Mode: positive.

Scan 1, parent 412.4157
95.0877; 0.07,
111.0796; 0.08 [C7H11O+],
135.1179; 0.07 [C10H15+],
137.1314; 0.07 [C10H17+],
150.1361; 0.07,
229.1936; 0.07,
307.0538; 0.07,
337.1627; 0.10,
376.3872; 0.10 [C26H50N+ (loss of 2 H2O)],
377.3734; 0.10 [C26H49O+ (loss of H2O + NH3)],
394.4046; 1.00 [C26H52NO+ (loss of H2O)],
395.4079; 0.57,
396.4108; 0.18,
398.3359; 0.07
Call: Ion formula probably C26H54NO2+. (p = 0.81). Retention time: 450 s.

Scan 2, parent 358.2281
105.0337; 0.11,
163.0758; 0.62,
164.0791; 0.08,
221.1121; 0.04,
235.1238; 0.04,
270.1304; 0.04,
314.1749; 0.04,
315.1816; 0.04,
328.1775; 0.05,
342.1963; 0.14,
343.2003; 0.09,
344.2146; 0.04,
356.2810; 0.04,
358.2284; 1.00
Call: Ion formula probably C24H28N3+. This scan alone may not settle the call. Retention time: 289 s.

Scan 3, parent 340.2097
105.0333; 0.32 [C7H5O+],
124.0837; 0.11,
133.0854; 0.37 [C6H13O3+],
146.0948; 0.10,
155.0999; 0.11,
163.0759; 1.00 [C10H11O2+ (loss of C6H20NNaO3)],
177.1113; 0.46 [C8H17O4+ (loss of C8H14NNaO)],
199.1226; 0.25,
245.0663; 0.11,
265.1673; 0.13,
296.6976; 0.11,
337.1005; 0.11,
338.1062; 0.89,
340.2112; 0.22 [C16H31NNaO5+ precursor]
Call: Ion formula probably C16H31NNaO5+. Another ion of the same compound would help confirm this. (p = 0.63). Retention time: 182 s.

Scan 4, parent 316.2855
105.0311; 0.08,
106.0377; 0.03,
106.0856; 0.15 [C4H12NO2+],
145.0994; 0.03 [C11H13+ (loss of C7H25NO3)],
149.0589; 0.42,
150.0643; 0.03,
161.0894; 0.03,
229.1543; 0.03,
255.2307; 0.37 [C16H31O2+ (loss of C2H7NO)],
256.2375; 0.11,
261.1135; 0.03,
298.3045; 0.04,
309.1615; 0.03,
316.2849; 1.00 [C18H38NO3+ precursor]
Call: Ion formula probably C18H38NO3+. (p = 0.78). Retention time: 318 s.

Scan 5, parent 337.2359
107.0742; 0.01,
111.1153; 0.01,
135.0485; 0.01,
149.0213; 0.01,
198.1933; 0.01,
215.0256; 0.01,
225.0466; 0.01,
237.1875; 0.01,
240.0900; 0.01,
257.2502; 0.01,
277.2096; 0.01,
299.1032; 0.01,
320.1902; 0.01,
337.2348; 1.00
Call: Ion formula C18H34NaO4+; adduct and structure open. Another ion of the same compound would help confirm this. Retention time: 450 s.

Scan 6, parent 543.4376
183.1765; 0.05,
188.9982; 0.04,
202.1114; 0.05,
272.2219; 1.00 [C15H30NO3+],
273.2265; 0.22,
337.1127; 0.05,
341.9325; 0.04,
480.4739; 0.05,
498.4934; 0.05,
498.9910; 0.05,
505.2449; 0.05,
507.4997; 0.14,
509.9914; 0.05,
541.3575; 0.05
Call: Ion formula probably C30H59N2O6+. (p = 0.54). Retention time: 344 s.

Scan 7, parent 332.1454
105.0332; 0.36 [C7H5O+],
148.0603; 0.06,
149.0597; 1.00 [C9H9O2+ (loss of C9H13NO3)],
150.0637; 0.16,
168.0730; 0.06,
190.0741; 0.10,
203.0879; 0.06 [C9H15O5+ (loss of C9H7N)],
219.0884; 0.06,
231.0575; 0.06,
249.0885; 0.06 [C17H13O2+ (loss of CH9NO3)],
277.1202; 0.06,
309.1826; 0.06,
313.1470; 0.06,
315.0768; 0.06
Call: Tentatively Diethylene glycol dibenzoate, O=C(OCCOCCOC(=O)c1ccccc1)c1ccccc1 or a related isomer (C18H18O5, [M+NH4]+). (p = 0.52). Retention time: 171 s.
Ranked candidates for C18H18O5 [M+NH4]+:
- Diethylene glycol dibenzoate, O=C(OCCOCCOC(=O)c1ccccc1)c1ccccc1 (0.26)
- other (0.74)

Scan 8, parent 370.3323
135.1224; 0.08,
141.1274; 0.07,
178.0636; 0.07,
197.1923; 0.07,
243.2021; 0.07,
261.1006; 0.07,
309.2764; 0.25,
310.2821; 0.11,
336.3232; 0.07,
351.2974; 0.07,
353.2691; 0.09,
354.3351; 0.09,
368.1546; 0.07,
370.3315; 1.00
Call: Ion formula probably C22H44NO3+. This scan alone may not settle the call. Retention time: 361 s.

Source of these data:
Species: Homo sapiens
Instrument: maXis
Study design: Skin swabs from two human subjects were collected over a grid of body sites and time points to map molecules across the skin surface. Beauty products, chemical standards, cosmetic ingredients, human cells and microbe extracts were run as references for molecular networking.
Sample: material: skin swab
Title: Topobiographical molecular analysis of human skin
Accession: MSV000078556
